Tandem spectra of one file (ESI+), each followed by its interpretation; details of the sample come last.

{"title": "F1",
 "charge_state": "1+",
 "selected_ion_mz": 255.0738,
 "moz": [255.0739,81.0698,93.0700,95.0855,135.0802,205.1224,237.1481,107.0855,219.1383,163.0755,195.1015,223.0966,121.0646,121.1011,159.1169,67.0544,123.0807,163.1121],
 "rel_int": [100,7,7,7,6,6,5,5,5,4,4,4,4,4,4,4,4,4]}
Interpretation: Likely nalidixic acid, CCn1cc(C(=O)O)c(=O)c2ccc(C)nc21 (C12H12N2O3, [M+Na]+). Class: Diazanaphthalenes. This ion alone may not settle the call. RT 2.9 min.

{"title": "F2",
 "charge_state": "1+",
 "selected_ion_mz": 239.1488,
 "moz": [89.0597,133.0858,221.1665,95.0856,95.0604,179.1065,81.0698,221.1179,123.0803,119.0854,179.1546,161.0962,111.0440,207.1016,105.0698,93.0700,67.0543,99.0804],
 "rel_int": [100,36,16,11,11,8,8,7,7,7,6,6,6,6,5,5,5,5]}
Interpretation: Main product ions: 133.0858 C6H13O3+, 123.0803 C8H11O+, 119.0854 C9H11+, 95.0856 C7H11+, 89.0597 C4H9O2+, 81.0698 C6H9+. Tentatively pentaethylene glycol, OCCOCCOCCOCCOCCO or a related isomer (C10H22O6, [M+H]+). RT 2.9 min.
Ranked candidates for C10H22O6 [M+H]+: pentaethylene glycol, OCCOCCOCCOCCOCCO (0.43) | 4-[2-[2-(2-hydroxyethoxy)ethoxy]ethoxy]butane-1,3-diol, OCCOCCOCCOCC(O)CCO (0.04) | COCC(O)COCCOCCOCCO (0.03) | other (0.50)

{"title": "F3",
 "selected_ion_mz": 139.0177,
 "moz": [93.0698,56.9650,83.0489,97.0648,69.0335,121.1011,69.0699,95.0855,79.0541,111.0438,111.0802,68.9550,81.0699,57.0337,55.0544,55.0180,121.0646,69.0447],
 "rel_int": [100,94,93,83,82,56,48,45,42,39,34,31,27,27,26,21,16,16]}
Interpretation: Low-mass fragments fit 57.0337 C3H5O+, 55.0544 C4H7+. RT 3.1 min.

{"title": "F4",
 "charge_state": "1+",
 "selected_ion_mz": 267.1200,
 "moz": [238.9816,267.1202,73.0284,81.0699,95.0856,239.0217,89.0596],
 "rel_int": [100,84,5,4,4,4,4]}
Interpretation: Composition C12H20NaO5+; not identified further. This ion alone may not settle the call. RT 3.1 min.

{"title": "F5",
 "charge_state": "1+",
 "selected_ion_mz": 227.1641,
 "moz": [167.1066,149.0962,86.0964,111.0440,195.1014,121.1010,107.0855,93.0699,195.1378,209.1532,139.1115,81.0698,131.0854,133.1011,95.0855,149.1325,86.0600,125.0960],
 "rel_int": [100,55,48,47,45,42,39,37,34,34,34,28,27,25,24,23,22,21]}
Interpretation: Mass differences fit H2O to 209.1532, CH4O to 195.1378. Low-mass fragments fit 149.1325 C11H17+, 107.0855 C8H11+, 95.0855 C7H11+, 93.0699 C7H9+, 81.0698 C6H9+. RT 3.2 min.

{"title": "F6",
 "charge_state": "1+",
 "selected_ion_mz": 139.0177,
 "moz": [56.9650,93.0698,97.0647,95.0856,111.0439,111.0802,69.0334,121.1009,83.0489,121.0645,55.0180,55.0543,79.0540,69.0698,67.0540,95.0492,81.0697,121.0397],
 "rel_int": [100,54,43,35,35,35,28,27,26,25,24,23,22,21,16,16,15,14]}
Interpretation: Probably not a sample metabolite as such: calcium adduct ion, CaC4H7N2O+. This scan alone may not settle the call. RT 2.8 min.

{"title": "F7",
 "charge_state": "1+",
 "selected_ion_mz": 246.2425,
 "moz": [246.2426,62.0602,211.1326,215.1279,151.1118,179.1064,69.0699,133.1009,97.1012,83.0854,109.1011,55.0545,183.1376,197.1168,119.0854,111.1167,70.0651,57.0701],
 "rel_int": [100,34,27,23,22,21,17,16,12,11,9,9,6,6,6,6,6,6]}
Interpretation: Composition C14H32NO2+; not identified further. This scan alone may not settle the call. RT 3.2 min.

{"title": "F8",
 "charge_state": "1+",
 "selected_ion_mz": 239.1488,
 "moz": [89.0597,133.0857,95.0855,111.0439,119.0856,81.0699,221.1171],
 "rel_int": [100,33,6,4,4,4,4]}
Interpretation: Likely pentaethylene glycol, OCCOCCOCCOCCOCCO (C10H22O6, [M+H]+). RT 2.8 min.
Ranked candidates for C10H22O6 [M+H]+: pentaethylene glycol, OCCOCCOCCOCCOCCO (0.84) | other (0.16)

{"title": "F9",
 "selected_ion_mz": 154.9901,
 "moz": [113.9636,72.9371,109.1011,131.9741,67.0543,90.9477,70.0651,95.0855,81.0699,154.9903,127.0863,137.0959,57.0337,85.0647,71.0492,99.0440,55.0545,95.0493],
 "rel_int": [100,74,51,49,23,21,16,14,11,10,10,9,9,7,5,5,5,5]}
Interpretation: Probably not a sample metabolite as such: iron adduct ion, FeC4H7N2O+. RT 3.1 min.

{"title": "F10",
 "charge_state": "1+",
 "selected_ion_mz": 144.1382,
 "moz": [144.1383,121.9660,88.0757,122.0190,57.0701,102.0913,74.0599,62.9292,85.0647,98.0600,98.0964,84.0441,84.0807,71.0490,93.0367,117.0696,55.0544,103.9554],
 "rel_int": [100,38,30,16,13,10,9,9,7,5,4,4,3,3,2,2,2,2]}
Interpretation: Mass differences fit C3H6 to 102.0913, C2H6O to 98.0964, C4H8 to 88.0757, C3H9N to 85.0647. Peaks explained: 102.0913 C5H12NO+, 88.0757 C4H10NO+, 74.0599 C3H8NO+, 57.0701 C4H9+. Composition C8H18NO+; not identified further. RT 3.1 min.

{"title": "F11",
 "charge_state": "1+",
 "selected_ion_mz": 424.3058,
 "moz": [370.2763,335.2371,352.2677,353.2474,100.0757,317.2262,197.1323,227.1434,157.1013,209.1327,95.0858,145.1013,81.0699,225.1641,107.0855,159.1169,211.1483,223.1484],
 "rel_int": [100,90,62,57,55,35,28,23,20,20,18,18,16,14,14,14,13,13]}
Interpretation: Fragment formulas: 353.2474 C24H33O2+, 335.2371 C24H31O+, 197.1323 C15H17+, 100.0757 C5H10NO+. C24H42NO5+; most likely C24H41NO5 as [M+H]+. No structure assigned. Class: Steroids and steroid derivatives. RT 3.1 min.
Ranked candidates: CC(CCC(N)=O)C1CCC2C3C(O)C(O)C4CC(O)CCC4(C)C3CC(O)C12C as [M+H]+ (in silico) (0.06) | 7-Ketodeoxycholic acid, CC(CCC(=O)O)C1CCC2C3C(=O)CC4CC(O)CCC4(C)C3CC(O)C12C as [M+NH4]+ (0.04) | CC(CCC(=O)O)C1CCC2C3C(CC(O)C12C)C1(C)CCC(O)CC1CC3(N)O as [M+H]+ (0.03) | other (0.87)

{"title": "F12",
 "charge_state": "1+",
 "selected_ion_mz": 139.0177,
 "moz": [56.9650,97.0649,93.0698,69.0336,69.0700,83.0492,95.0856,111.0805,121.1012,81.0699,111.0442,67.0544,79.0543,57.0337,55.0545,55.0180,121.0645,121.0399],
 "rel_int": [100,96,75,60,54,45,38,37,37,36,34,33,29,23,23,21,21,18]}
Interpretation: Probably not a sample metabolite as such: calcium adduct ion, CaC4H7N2O+. This scan alone may not settle the call. RT 3.0 min.

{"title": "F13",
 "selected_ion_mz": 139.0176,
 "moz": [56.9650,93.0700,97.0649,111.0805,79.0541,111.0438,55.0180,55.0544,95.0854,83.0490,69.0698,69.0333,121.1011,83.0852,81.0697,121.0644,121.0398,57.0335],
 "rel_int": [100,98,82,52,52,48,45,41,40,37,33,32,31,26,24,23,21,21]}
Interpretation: Probably not a sample metabolite as such: calcium adduct ion, CaC4H7N2O+. This scan alone may not settle the call. RT 2.9 min.

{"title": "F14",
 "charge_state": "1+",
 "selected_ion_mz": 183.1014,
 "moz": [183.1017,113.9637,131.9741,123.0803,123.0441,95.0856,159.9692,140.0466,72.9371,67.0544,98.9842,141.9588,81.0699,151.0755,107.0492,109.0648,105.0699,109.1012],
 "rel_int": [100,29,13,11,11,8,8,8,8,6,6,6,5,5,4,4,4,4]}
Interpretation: Mass differences fit CH4O to 151.0755, C2H4O2 to 123.0803, C2H2O3 to 109.1012. Fragments: 151.0755 C9H11O2+, 123.0803 C8H11O+, 123.0441 C7H7O2+, 95.0856 C7H11+, 81.0699 C6H9+, 67.0544 C5H7+. C10H15O3+; most likely C10H14O3 as [M+H]+. No structure assigned. RT 3.0 min.

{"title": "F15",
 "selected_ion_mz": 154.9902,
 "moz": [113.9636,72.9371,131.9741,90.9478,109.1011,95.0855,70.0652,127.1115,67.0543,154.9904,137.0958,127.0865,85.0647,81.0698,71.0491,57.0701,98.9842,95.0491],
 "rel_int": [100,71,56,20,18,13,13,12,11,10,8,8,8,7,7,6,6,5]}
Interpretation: Probably not a sample metabolite as such: iron adduct ion, FeC4H7N2O+. RT 2.9 min.

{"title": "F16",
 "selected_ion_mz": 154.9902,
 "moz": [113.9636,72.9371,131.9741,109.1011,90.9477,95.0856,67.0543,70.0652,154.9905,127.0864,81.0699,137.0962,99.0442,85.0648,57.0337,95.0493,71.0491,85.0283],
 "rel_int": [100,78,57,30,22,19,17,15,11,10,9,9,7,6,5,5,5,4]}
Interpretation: Probably not a sample metabolite as such: iron adduct ion, FeC4H7N2O+. RT 3.0 min.

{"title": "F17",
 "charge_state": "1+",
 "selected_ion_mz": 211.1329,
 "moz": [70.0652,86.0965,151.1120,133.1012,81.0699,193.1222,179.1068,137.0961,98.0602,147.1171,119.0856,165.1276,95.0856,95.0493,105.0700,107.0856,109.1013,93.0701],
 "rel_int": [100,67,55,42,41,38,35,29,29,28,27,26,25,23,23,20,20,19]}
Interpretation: Mass differences fit H2O to 193.1222, CH4O to 179.1068, C2H4O2 to 151.1120, CH2O2 + H2O to 147.1171. Low-mass fragments fit 165.1276 C11H17O+, 151.1120 C10H15O+, 147.1171 C11H15+, 133.1012 C10H13+, 119.0856 C9H11+, 95.0856 C7H11+, 86.0965 C5H12N+, 81.0699 C6H9+. RT 3.0 min.

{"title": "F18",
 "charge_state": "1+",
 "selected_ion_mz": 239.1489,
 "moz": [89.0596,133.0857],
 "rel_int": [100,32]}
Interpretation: Assigned ions: 133.0857 C6H13O3+, 89.0596 C4H9O2+. Likely pentaethylene glycol, OCCOCCOCCOCCOCCO (C10H22O6, [M+H]+). Class: Organooxygen compounds. RT 2.7 min.
Ranked candidates for C10H22O6 [M+H]+: pentaethylene glycol, OCCOCCOCCOCCOCCO (0.88) | other (0.12)

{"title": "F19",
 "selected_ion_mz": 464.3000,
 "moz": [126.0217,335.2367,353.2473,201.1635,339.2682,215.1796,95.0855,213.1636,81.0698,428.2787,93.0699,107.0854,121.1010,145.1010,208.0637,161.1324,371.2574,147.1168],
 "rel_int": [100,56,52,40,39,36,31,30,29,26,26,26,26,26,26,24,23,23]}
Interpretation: Mass differences fit 2 H2O to 428.2787. Main product ions: 353.2473 C24H33O2+, 335.2367 C24H31O+. C26H42NO6+; most likely C26H41NO6 as [M+H]+. No structure assigned. Class: Steroids and steroid derivatives. RT 3.1 min.
Ranked candidates for C26H41NO6 [M+H]+: CC(CCC(=O)NCC(=O)O)C1CCC2C3C(O)CC4CC(O)CCC4(C)C3CC(=O)C12C (in silico) (0.16) | other (0.84)

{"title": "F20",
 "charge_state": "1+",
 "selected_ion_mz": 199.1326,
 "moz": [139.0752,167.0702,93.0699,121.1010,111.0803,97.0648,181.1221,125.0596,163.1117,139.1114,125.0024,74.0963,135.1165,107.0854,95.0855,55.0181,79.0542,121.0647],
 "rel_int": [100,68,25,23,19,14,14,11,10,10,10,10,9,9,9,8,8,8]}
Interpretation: Mass differences fit H2O to 181.1221, 2 H2O to 163.1117, C2H4O2 to 139.1114. Main product ions: 181.1221 C11H17O2+, 139.0752 C8H11O2+, 125.0596 C7H9O2+, 111.0803 C7H11O+, 97.0648 C6H9O+, 93.0699 C7H9+. C11H19O3+; most likely C11H18O3 as [M+H]+. No structure assigned. RT 2.9 min.

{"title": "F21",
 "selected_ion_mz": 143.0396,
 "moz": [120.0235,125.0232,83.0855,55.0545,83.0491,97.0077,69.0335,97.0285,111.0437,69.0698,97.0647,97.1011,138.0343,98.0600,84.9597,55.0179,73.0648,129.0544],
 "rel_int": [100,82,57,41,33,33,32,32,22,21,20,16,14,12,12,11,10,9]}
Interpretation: Low-mass fragments fit 69.0698 C5H9+, 69.0335 C4H5O+. RT 2.7 min.

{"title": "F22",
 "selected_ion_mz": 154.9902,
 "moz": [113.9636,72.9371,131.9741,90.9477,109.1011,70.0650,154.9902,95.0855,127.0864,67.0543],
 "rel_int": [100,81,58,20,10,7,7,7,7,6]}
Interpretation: Reads as inorganic or metal-containing ion. RT 2.7 min.

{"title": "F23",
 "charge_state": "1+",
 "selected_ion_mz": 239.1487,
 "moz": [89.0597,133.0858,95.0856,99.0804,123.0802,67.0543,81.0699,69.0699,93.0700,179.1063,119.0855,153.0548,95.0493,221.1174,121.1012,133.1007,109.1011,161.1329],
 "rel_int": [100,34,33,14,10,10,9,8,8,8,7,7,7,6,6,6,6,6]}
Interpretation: Fragments: 133.0858 C6H13O3+, 123.0802 C8H11O+, 99.0804 C6H11O+, 95.0856 C7H11+, 89.0597 C4H9O2+, 67.0543 C5H7+. C10H23O6+; most likely C10H22O6 as [M+H]+. No structure assigned. RT 3.0 min.
Ranked candidates for C10H22O6 [M+H]+: pentaethylene glycol, OCCOCCOCCOCCOCCO (0.32) | other (0.68)

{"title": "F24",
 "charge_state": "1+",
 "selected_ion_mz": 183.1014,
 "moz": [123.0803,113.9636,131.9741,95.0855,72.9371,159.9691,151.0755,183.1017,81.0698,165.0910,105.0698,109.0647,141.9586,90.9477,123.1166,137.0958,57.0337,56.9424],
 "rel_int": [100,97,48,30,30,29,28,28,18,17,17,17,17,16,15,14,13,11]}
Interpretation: Mass differences fit H2O to 165.0910, CH4O to 151.0755, CH2O2 to 137.0958, C2H4O2 to 123.0803. C10H15O3+; most likely C10H14O3 as [M+H]+. No structure assigned. This scan alone may not settle the call. RT 2.8 min.

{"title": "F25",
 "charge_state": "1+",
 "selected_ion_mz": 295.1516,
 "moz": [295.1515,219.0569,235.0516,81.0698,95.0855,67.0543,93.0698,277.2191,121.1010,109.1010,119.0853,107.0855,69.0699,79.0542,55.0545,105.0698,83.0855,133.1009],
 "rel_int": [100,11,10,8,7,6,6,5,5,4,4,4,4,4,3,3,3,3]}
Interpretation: Tentative composition C14H24NaO5+. This scan alone may not settle the call. RT 3.1 min.

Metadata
Source given for the study: community of bacterial strains
Mass spectrometer: Q Exactive Plus
Study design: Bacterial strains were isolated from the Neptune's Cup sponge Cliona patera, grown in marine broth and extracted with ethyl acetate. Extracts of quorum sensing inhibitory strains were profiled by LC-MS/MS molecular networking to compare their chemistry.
Preparation in this study: Strains grown in marine broth 14 days at 25 C, ethyl acetate extraction, C18 SPE cleanup, Hypersil GOLD C18 column, Q Exactive Plus, positive mode data-dependent MS/MS.
Material: bacterial culture ethyl acetate extract
Setting: sponge inner cup
Method: Q Exactive Plus, C18, positive mode
Medium: marine broth
Extract: ethyl acetate
Project: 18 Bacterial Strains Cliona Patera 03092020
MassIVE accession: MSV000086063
